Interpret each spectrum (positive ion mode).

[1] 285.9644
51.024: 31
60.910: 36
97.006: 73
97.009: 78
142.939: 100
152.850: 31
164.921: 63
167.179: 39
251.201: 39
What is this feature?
Reads as inorganic or metal-containing ion. This scan alone may not settle the call. (p = 0.78) The spectrum may be mixed. Retention time: 2022 s. Energy setting: 27.5.

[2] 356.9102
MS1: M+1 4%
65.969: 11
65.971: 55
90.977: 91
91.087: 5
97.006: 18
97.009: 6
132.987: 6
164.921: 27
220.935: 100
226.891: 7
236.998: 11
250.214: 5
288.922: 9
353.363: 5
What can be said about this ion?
Reads as inorganic or metal-containing ion. (p = 0.80). Retention time: 2025 s. Energy setting: 27.5.

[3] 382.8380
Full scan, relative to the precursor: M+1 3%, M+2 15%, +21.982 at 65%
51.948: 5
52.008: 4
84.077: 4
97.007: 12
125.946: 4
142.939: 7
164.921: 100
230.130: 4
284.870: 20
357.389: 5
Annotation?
Reads as inorganic or metal-containing ion. (p = 0.80). Retention time: 2025 s. Energy setting: 27.5.

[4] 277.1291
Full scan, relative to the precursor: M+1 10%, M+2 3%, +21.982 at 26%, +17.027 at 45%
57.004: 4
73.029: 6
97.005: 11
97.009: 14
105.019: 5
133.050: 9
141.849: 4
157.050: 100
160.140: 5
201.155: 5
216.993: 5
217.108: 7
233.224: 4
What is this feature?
Fragment formulas: 157.050 C7H9O4+, 133.050 C5H9O4+. Likely Triethyl citrate, CCOC(=O)CC(O)(CC(=O)OCC)C(=O)OCC (C12H20O7, [M+H]+). Likely class: Carboxylic acids and derivatives. (p = 0.82). Retention time: 2025 s. Energy setting: 27.5.
Structure candidates for C12H20O7 [M+H]+, most likely first: Triethyl citrate, CCOC(=O)CC(O)(CC(=O)OCC)C(=O)OCC: 0.82; none of these: 0.18

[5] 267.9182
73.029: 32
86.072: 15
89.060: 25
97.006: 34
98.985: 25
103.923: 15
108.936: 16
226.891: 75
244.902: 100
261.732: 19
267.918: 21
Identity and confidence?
Reads as inorganic or metal-containing ion. (p = 0.80) The spectrum may be mixed. Retention time: 2026 s. Energy setting: 27.5.

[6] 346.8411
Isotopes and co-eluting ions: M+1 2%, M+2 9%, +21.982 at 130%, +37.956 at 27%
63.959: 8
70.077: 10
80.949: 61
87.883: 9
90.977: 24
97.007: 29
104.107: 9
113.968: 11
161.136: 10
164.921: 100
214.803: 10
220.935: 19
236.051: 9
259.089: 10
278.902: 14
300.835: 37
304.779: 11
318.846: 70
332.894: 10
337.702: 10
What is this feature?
Reads as inorganic or metal-containing ion. (p = 0.80). Retention time: 2026 s. Energy setting: 27.5.

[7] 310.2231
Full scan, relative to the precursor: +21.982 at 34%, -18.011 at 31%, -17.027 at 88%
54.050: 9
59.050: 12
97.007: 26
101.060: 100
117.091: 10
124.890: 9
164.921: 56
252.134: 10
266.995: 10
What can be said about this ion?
Small ions: 117.091 C6H13O2+, 101.060 C5H9O2+, 59.050 C3H7O+. No formula scored well. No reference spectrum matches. Retention time: 2028 s. Energy setting: 27.5.

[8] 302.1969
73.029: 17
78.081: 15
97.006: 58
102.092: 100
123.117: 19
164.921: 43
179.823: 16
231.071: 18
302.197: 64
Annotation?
Small ions: 123.117 C9H15+, 102.092 C5H12NO+, 73.029 C3H5O2+. No formula scored well. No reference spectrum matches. The spectrum may be mixed. Retention time: 2028 s. Energy setting: 27.5.

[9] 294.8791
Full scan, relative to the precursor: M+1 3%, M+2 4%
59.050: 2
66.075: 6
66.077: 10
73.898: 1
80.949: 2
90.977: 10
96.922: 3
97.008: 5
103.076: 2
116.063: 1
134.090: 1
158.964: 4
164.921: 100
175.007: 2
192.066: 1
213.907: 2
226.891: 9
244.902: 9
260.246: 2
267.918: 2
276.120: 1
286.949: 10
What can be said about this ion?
Reads as inorganic or metal-containing ion. (p = 0.80). Retention time: 2029 s. Energy setting: 27.5.

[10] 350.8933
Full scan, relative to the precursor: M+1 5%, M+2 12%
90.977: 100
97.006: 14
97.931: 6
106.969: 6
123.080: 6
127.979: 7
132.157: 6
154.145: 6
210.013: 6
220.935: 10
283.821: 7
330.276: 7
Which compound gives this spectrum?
Reads as inorganic or metal-containing ion. (p = 0.80). Retention time: 2029 s. Energy setting: 27.5.

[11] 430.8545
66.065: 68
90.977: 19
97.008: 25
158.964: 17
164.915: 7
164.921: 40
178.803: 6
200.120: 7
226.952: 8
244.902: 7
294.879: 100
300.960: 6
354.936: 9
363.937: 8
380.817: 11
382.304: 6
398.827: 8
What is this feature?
Reads as inorganic or metal-containing ion. (p = 0.80) The spectrum may be mixed. Retention time: 2030 s. Energy setting: 27.5.

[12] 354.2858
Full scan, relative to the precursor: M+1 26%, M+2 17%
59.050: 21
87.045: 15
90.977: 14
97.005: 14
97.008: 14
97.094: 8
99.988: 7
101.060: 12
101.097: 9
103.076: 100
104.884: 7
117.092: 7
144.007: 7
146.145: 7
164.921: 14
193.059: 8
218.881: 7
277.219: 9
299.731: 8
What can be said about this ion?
[M+NH4]+ of C17H36O6; best candidate, uncertain: CCCCOCCOCCOCOCCOCCOCCCC. This scan alone may not settle the call. (p = 0.56). Retention time: 2030 s. Energy setting: 27.5.
Structure candidates for C17H36O6 [M+NH4]+, most likely first: CCCCOCCOCCOCOCCOCCOCCCC: 0.56; none of these: 0.44

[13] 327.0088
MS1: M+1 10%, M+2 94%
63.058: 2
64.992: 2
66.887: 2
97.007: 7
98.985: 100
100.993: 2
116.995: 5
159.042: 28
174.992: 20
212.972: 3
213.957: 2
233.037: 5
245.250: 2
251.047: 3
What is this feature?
Best ion formula, uncertain: C9H19Cl3O4P+. Retention time: 2031 s. Energy setting: 27.5.

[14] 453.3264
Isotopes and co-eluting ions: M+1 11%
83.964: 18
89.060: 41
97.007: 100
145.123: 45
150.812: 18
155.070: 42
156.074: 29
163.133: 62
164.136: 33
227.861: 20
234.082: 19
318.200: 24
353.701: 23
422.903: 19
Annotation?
Composition C22H46NO8+; not identified further. The selected precursor is its M+1 isotope peak. Retention time: 2032 s. Energy setting: 27.5.

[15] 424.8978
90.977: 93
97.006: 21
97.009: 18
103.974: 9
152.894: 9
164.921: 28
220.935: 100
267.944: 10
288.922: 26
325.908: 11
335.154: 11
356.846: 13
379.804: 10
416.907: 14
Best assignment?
Reads as inorganic or metal-containing ion. This scan alone may not settle the call. (p = 0.78) The spectrum may be mixed. Retention time: 2032 s. Energy setting: 27.5.

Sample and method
Sample origin: Homo sapiens
MS platform: Thermo Q Exactive Orbitrap
Strain: TERT-hWA
Time: day 19
Material: Adipocyte spheroids
Treatment: adipogenic differentiation cocktail
Method: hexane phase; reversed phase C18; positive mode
Extract: hexane phase
Title: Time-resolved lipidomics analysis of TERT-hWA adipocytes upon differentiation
